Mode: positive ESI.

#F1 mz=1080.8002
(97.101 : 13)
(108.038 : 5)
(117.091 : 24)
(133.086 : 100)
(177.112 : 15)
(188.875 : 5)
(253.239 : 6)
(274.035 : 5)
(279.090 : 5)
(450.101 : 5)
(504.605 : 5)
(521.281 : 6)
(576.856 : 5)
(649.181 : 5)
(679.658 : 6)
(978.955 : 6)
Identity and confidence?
Tentatively CCCCCCCCCCCCCCCCCCOCCOCCOCCOCCOCCOCCOCCOCCOCCOCCOCCOCCOCCOCCOCCOCCOCCOCCO or a related isomer (C54H110O19, [M+NH4]+). Confidence 0.52. Observed at 29.0 min.
Peaks: 97.101: C7H13+ | 117.091: C6H13O2+ | 133.086: C6H13O3+ | 177.112: C8H17O4+ | 274.035: C13H8NO6+
Structure candidates for C54H110O19 [M+NH4]+, most likely first: CCCCCCCCCCCCCCCCCCOCCOCCOCCOCCOCCOCCOCCOCCOCCOCCOCCOCCOCCOCCOCCOCCOCCOCCO: 37% | other: 63%

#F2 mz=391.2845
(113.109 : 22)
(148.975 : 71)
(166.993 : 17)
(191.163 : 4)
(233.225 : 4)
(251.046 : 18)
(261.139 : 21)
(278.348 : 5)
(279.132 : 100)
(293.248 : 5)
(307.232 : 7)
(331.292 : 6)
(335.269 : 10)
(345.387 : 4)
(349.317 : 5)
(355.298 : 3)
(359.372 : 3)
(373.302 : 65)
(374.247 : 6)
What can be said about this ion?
Ion formula probably C24H39O4+. This scan alone may not settle the call. Some main peaks are unassigned, so the spectrum may be mixed. Observed at 28.5 min.

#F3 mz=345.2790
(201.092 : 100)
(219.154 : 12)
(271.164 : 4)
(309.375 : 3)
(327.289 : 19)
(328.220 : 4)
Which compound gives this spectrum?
Ion formula probably C23H37O2+. This scan alone may not settle the call. Some main peaks are unassigned, so the spectrum may be mixed. Observed at 28.5 min.

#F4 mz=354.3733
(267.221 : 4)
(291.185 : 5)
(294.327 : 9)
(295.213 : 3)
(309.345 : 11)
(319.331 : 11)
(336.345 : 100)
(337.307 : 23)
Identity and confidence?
Ion formula probably C23H48NO+. This scan alone may not settle the call. Some main peaks are unassigned, so the spectrum may be mixed. Observed at 28.7 min.

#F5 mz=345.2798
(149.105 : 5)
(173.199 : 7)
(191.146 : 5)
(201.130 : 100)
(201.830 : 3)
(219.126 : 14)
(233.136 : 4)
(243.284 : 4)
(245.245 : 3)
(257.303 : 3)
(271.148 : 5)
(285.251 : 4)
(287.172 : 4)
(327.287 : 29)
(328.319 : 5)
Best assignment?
Ion formula probably C23H37O2+. This scan alone may not settle the call. Some main peaks are unassigned, so the spectrum may be mixed. Observed at 29.5 min.

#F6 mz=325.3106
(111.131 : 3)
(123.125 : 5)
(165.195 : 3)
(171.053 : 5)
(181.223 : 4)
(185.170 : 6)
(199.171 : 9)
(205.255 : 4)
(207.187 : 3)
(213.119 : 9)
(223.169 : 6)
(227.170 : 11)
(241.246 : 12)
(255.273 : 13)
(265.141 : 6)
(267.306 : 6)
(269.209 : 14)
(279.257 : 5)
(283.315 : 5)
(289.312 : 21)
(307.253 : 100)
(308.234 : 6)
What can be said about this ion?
Composition C21H41O2+; not identified further. This scan alone may not settle the call. Some main peaks are unassigned, so the spectrum may be mixed. Observed at 29.8 min.

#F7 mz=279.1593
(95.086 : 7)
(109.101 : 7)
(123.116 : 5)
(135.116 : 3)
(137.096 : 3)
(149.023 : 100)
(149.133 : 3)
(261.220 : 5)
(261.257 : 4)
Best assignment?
C16H23O4+; most likely C16H22O4 as [M+H]+. No structure assigned. Confidence 0.94. Observed at 29.0 min.
Peaks: 95.086: C7H11+ | 109.101: C8H13+ | 123.116: C9H15+ | 149.023: C8H5O3+
Structure candidates for C16H22O4 [M+H]+, most likely first: Dibutyl phthalate, CCCCOC(=O)c1ccccc1C(=O)OCCCC: 30% | Diisobutyl phthalate, CC(C)COC(=O)c1ccccc1C(=O)OCC(C)C: 7% | MEHP, CCCCC(CC)COC(=O)c1ccccc1C(=O)O: 5% | other: 58%

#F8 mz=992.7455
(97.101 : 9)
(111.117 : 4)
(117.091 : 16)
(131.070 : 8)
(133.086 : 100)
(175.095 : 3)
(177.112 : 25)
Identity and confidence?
C50H106NO17+; most likely C50H102O17 as [M+NH4]+. No structure assigned. Confidence 0.89. Observed at 29.6 min.
Peaks: 97.101: C7H13+ | 111.117: C8H15+ | 117.091: C6H13O2+ | 131.070: C6H11O3+ | 133.086: C6H13O3+ | 177.112: C8H17O4+
Structure candidates for C50H102O17 [M+NH4]+, most likely first: CCCCCCCCCCCCCCCCCCOCCOCCOCCOCCOCCOCCOCCOCCOCCOCCOCCOCCOCCOCCOCCOCCO: 50% | CC(C)CCCCCCCCCCCCCCCOCCOCCOCCOCCOCCOCCOCCOCCOCCOCCOCCOCCOCCOCCOCCOCCO: 5% | other: 45%

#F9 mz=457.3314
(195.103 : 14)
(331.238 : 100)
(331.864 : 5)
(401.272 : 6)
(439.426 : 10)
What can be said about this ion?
Ion formula probably C29H45O4+. This scan alone may not settle the call. Some main peaks are unassigned, so the spectrum may be mixed. Observed at 29.1 min.

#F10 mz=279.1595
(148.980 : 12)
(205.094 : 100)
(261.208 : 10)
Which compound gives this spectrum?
Composition C16H23O4+; not identified further. This scan alone may not settle the call. Some main peaks are unassigned, so the spectrum may be mixed. Observed at 30.1 min.

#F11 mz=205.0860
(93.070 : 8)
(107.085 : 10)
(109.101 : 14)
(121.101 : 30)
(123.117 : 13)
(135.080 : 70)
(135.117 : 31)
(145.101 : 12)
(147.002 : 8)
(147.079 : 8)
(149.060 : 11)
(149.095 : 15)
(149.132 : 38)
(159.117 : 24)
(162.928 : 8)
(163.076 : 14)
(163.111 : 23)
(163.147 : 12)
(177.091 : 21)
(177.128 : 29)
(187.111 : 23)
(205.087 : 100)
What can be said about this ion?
Composition C12H13O3+; not identified further. Observed at 28.6 min.

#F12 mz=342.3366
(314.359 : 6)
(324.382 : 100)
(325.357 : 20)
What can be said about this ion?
Ion formula probably C21H44NO2+. Some main peaks are unassigned, so the spectrum may be mixed. Observed at 30.0 min.

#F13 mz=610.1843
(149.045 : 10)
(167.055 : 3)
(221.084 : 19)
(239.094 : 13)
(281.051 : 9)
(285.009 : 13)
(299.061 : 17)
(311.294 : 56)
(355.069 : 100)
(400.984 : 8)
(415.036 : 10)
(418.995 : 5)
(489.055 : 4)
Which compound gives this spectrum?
Likely siloxane background ion. Confidence 0.95. Observed at 30.0 min.

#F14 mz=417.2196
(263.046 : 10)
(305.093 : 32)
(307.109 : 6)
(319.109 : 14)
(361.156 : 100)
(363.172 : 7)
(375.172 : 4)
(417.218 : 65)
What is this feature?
Mass differences fit C4H8 to 361.156. Tentative formulas, best first: C24H34O4P+ (score 0.17, explains 100%). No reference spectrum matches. Observed at 28.9 min.

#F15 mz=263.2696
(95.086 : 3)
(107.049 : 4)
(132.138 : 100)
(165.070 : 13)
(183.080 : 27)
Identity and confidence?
Ion formula probably C14H35N2O2+. Confidence 0.84. Observed at 28.8 min.
Peaks: 132.138: C7H18NO+

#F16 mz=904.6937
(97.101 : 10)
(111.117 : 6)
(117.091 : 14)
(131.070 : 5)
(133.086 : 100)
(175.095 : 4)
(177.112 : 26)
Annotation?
Tentatively CCCCCCCCCCCCCCCCCCOCCOCCOCCOCCOCCOCCOCCOCCOCCOCCOCCOCCOCCOCCO or a related isomer (C46H94O15, [M+NH4]+). Confidence 0.52. Observed at 30.5 min.
Peaks: 97.101: C7H13+ | 111.117: C8H15+ | 117.091: C6H13O2+ | 131.070: C6H11O3+ | 133.086: C6H13O3+ | 177.112: C8H17O4+
Structure candidates for C46H94O15 [M+NH4]+, most likely first: CCCCCCCCCCCCCCCCCCOCCOCCOCCOCCOCCOCCOCCOCCOCCOCCOCCOCCOCCOCCO: 46% | other: 54%

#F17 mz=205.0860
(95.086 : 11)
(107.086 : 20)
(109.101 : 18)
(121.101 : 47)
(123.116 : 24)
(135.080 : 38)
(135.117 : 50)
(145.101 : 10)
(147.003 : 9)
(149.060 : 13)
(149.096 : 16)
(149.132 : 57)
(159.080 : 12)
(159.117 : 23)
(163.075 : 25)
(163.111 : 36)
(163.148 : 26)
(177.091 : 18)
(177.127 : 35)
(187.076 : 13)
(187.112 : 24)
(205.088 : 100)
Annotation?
Composition C12H13O3+; not identified further. Observed at 30.0 min.

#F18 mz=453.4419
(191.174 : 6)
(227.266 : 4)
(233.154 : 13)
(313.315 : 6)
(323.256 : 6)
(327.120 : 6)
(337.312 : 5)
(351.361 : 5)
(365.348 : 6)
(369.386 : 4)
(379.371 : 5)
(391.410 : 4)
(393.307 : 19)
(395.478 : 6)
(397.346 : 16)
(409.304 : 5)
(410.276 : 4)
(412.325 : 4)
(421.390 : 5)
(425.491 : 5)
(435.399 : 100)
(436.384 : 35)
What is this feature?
Ion formula probably C28H57N2O2+. This scan alone may not settle the call. Some main peaks are unassigned, so the spectrum may be mixed. Observed at 29.6 min.

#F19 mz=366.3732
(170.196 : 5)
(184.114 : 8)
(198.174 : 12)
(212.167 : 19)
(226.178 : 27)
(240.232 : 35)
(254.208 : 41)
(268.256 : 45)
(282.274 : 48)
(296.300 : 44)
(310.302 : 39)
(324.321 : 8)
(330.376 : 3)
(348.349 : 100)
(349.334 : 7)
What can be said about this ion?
Composition C24H48NO+; not identified further. This scan alone may not settle the call. Some main peaks are unassigned, so the spectrum may be mixed. Observed at 28.7 min.

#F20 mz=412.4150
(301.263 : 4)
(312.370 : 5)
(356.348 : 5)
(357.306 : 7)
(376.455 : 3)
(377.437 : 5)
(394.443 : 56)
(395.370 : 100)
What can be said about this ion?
Ion formula probably C26H54NO2+. Some main peaks are unassigned, so the spectrum may be mixed. Observed at 29.7 min.

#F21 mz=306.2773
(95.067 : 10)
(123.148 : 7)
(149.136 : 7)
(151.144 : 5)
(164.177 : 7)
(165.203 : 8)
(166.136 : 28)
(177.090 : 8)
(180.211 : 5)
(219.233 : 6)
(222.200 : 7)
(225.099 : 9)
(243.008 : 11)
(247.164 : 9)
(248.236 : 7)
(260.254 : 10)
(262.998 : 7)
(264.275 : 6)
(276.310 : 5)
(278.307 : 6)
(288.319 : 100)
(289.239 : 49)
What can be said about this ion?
Ion formula probably C18H37NNaO+. Another ion of the same compound would help confirm this. Observed at 29.3 min.

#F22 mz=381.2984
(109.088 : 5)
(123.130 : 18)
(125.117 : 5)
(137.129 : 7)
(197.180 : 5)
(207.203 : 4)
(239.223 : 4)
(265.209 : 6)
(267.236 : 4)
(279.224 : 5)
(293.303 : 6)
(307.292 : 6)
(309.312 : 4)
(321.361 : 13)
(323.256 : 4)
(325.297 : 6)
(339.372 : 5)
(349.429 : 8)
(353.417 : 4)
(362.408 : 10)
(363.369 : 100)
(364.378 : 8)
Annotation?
Ion formula probably C21H42NaO4+. This scan alone may not settle the call. Observed at 30.6 min.

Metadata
Source: Homo sapiens
MS platform: LTQ Orbitrap Velos
Preparation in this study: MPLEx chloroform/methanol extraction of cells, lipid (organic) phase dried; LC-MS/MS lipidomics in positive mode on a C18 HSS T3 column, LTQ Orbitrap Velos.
Treatment: mock infection (control)
Time: 36 h
Material: primary lung fibroblasts
Method: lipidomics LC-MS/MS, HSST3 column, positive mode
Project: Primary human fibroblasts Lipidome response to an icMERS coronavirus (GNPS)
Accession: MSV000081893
